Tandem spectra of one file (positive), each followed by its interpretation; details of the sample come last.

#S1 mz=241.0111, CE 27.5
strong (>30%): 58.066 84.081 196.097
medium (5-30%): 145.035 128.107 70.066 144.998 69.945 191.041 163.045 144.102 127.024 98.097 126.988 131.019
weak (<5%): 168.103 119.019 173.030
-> No annotation.

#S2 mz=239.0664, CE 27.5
strong (>30%): 124.040 [C6H6NO2+] 96.045 [C5H6NO+] 193.061 [C9H9N2O3+ (CH2O2 lost)] 175.050 [C9H7N2O2+ (CH2O2 + H2O lost)] 123.056 [C6H7N2O+] 221.056 [C10H9N2O4+ (H2O lost)]
medium (5-30%): 78.035 [C5H4N+] 239.067 [C10H11N2O5+ (precursor)] 106.029 [C6H4NO+] 89.060 149.071 [C8H9N2O+ (C2H2O4 lost)] 70.030 [C3H4NO+] 179.045 [C8H7N2O3+ (C2H4O2 lost)] 99.008 [C4H3O3+]
-> [M+H]+ of C10H10N2O5; best candidate, uncertain: 2-(pyridine-2-carbonylamino)butanedioic acid, O=C(O)CC(NC(=O)c1ccccn1)C(=O)O. Class: Carboxylic acids and derivatives.
Ranked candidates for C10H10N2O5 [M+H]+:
- 2-(pyridine-2-carbonylamino)butanedioic acid, O=C(O)CC(NC(=O)c1ccccn1)C(=O)O 67%
- other 33%

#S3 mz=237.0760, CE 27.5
strong (>30%): 237.076 [C12H13O5+ (precursor)] 191.070 [C11H11O3+ (CH2O2 lost)] 81.071 [C6H9+] 91.055 [C7H7+] 109.065 [C7H9O+] 79.055 [C6H7+] 137.060 [C8H9O2+] 163.075 [C10H11O2+ (C2H2O3 lost)] 83.050 [C5H7O+] 107.050 [C7H7O+] 219.066 [C12H11O4+ (H2O lost)] 149.024 [C8H5O3+ (C4H8O2 lost)] 55.019 [C3H3O+] 95.050 [C6H7O+] 93.070 [C7H9+] 67.055 [C5H7+]
medium (5-30%): 105.070 [C8H9+] 135.044 [C8H7O2+] 131.049 [C9H7O+] 135.081 [C9H11O+] 117.070 [C9H9+] 193.050 [C10H9O4+ (C2H4O lost)] 165.055 [C9H9O3+ (C3H4O2 lost)] 107.086 [C8H11+] 103.055 [C8H7+] 57.034 [C3H5O+] 219.174 95.086
-> Ion C12H13O5+, likely [M+H]+ of C12H12O5; structure open.

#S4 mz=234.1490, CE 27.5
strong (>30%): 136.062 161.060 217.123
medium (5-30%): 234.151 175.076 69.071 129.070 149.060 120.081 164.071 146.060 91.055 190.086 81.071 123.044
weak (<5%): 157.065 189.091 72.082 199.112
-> Ion formula C14H20NO2+; adduct and structure open.

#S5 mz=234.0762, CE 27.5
strong (>30%): 91.055 [C7H7+] 88.040 [C3H6NO2+]
medium (5-30%): 136.062 136.076 [C8H10NO+ (C4H2O3 lost)] 99.008 [C4H3O3+]
weak (<5%): 70.030 [C3H4NO+]
-> [M+H-H2O]+ of C12H13NO5; best candidate, uncertain: Phenylacetylaspartic acid, O=C(O)CC(NC(=O)Cc1ccccc1)C(=O)O.
Ranked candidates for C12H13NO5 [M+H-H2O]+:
- Phenylacetylaspartic acid, O=C(O)CC(NC(=O)Cc1ccccc1)C(=O)O 69%
- other 31%

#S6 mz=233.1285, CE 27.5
strong (>30%): 102.055 [C4H8NO2+] 188.071 [C11H10NO2+ (C2H7N lost)] 146.060 [C9H8NO+ (C4H9NO lost)]
medium (5-30%): 118.065 [C8H8N+] 144.081 [C10H10N+ (C3H7NO2 lost)] 233.129 [C13H17N2O2+ (precursor)]
-> [M+H]+ of C13H16N2O2; best candidate, uncertain: 2-(dimethylamino)-3-(1H-indol-3-yl)propanoic acid, CN(C)C(Cc1c[nH]c2ccccc12)C(=O)O. Class: Indoles and derivatives.
Ranked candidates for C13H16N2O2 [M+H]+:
- 2-(dimethylamino)-3-(1H-indol-3-yl)propanoic acid, CN(C)C(Cc1c[nH]c2ccccc12)C(=O)O 64%
- other 36%

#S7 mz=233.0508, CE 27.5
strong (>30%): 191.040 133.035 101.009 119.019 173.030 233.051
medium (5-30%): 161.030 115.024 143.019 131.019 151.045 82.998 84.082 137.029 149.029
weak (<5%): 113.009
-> Losses from the precursor: C2H2O to 191.040, C2H4O2 to 173.030, C5H8O4 to 101.009.

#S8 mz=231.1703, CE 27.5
strong (>30%): 102.128 [C6H16N+] 84.045 [C4H6NO+] 214.144 [C11H20NO3+ (NH3 lost)]
medium (5-30%): 130.050 [C5H8NO3+] 85.102 [C6H13+] 231.171 [C11H23N2O3+ (precursor)] 185.165 [C10H21N2O+ (CH2O2 lost)] 85.029 [C4H5O2+] 57.071 [C4H9+]
-> [M+H]+ of C11H22N2O3; best candidate, uncertain: 2-amino-5-(hexylamino)-5-oxopentanoic acid, CCCCCCNC(=O)CCC(N)C(=O)O. Class: Carboxylic acids and derivatives.
Ranked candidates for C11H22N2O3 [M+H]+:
- 2-amino-5-(hexylamino)-5-oxopentanoic acid, CCCCCCNC(=O)CCC(N)C(=O)O 55%
- other 45%

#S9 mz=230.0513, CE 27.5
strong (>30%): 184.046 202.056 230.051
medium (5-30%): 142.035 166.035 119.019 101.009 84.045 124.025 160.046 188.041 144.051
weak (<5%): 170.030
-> Losses from the precursor: CO to 202.056, CH2O2 to 184.046, CH2O2 + H2O to 166.035, C5H7NO3 to 101.009.

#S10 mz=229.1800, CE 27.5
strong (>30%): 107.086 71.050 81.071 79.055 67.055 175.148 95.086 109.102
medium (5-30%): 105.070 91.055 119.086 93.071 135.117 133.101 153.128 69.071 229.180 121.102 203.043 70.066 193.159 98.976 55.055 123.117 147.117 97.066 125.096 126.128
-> Losses from the precursor: 2 H2O to 193.159, 3 H2O to 175.148. By mass alone: 153.128 C10H17O+, 125.096 C8H13O+, 123.117 C9H15+, 109.102 C8H13+, 95.086 C7H11+.

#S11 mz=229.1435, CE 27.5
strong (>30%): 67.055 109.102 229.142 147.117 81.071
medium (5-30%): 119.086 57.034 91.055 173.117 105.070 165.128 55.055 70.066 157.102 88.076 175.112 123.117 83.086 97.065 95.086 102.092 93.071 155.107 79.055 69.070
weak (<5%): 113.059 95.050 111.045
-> Losses from the precursor: CH2O2 + H2O to 165.128. By mass alone: 173.117 C9H17O3+, 165.128 C11H17O+, 155.107 C9H15O2+, 123.117 C9H15+, 109.102 C8H13+, 97.065 C6H9O+, 93.071 C7H9+, 69.070 C5H9+.

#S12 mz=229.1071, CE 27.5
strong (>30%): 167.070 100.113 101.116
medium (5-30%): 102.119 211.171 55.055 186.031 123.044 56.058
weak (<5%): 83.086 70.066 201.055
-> Ion C11H17O5+, likely [M+H]+ of C11H16O5; structure open.

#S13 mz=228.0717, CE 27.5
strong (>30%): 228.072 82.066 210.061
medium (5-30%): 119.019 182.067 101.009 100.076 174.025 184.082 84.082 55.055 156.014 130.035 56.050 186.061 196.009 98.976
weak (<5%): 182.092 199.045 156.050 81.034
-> Losses from the precursor: H2O to 210.061, CO2 to 184.082, CH2O2 to 182.067.

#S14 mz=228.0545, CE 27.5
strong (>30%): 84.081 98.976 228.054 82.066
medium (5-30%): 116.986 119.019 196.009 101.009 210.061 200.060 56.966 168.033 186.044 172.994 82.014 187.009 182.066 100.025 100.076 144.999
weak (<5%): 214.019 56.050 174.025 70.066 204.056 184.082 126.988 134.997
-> Losses from the precursor: CO to 200.060. By mass alone: 100.076 C5H10NO+.

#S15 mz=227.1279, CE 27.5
strong (>30%): 227.127 [C12H19O4+ (precursor)] 167.070 [C9H11O3+ (C3H8O lost)] 163.112 [C11H15O+ (CH2O2 + H2O lost)] 95.086 [C7H11+] 135.117 [C10H15+ (C2H4O4 lost)] 93.070 [C7H9+] 79.055 [C6H7+] 81.071 [C6H9+] 107.086 [C8H11+] 55.055 [C4H7+] 145.101 [C11H13+ (CH6O4 lost)]
medium (5-30%): 67.055 [C5H7+] 100.113 177.054 149.060 [C9H9O2+ (C3H10O2 lost)] 121.065 [C8H9O+] 181.122 [C11H17O2+ (CH2O2 lost)] 83.086 [C6H11+] 107.050 [C7H7O+] 121.101 [C9H13+] 119.085 [C9H11+] 91.055 [C7H7+] 69.071 [C5H9+] 95.050 [C6H7O+] 117.070 [C9H9+] 97.102 [C7H13+] 55.019 [C3H3O+] 99.045 [C5H7O2+]
-> Ion C12H19O4+, likely [M+H]+ of C12H18O4; structure open.

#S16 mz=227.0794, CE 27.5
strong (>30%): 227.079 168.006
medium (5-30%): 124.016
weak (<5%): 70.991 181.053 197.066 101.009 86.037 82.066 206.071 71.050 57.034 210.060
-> Losses from the precursor: C3H9N to 168.006. Tentative formulas, best first: C6H16N2O5P+ (41% of fragment height).

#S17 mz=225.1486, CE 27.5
strong (>30%): 149.096 [C10H13O+ (C3H8O2 lost)] 69.034 [C4H5O+] 121.102 [C9H13+] 137.096 [C9H13O+ (C4H8O2 lost)] 105.070 [C8H9+] 81.071 [C6H9+] 91.055 [C7H7+] 107.086 [C8H11+] 133.101 [C10H13+ (C3H8O3 lost)] 189.127 [C13H17O+ (2 H2O lost)] 147.117 [C11H15+ (C2H6O3 lost)] 67.055 [C5H7+] 93.071 [C7H9+] 119.086 [C9H11+] 207.138 [C13H19O2+ (H2O lost)] 109.102 [C8H13+] 179.071 79.055 [C6H7+] 109.065 [C7H9O+] 95.086 [C7H11+] 123.117 [C9H15+] 161.133 [C12H17+ (CH2O2 + H2O lost)]
medium (5-30%): 123.081 [C8H11O+] 85.029 [C4H5O2+] 69.071 [C5H9+] 137.060 [C8H9O2+ (C5H12O lost)] 139.112 [C9H15O+ (C4H6O2 lost)] 151.075 [C9H11O2+ (C4H10O lost)]
-> Ion C13H21O3+, likely [M+H]+ of C13H20O3; structure open.

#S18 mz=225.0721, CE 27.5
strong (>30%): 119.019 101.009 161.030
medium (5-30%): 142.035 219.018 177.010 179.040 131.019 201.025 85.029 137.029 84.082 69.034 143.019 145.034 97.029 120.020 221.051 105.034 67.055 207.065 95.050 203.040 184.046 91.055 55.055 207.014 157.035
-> By mass alone: 97.029 C5H5O2+, 95.050 C6H7O+.

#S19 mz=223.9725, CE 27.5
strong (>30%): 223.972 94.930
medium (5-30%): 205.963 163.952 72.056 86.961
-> Reads as inorganic or metal-containing ion.

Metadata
Study organism: Saraca dives
Mass spectrometer: Q Exactive
Project: Reference metabolome of Saraca dives, several tissues, redundant spectra removed
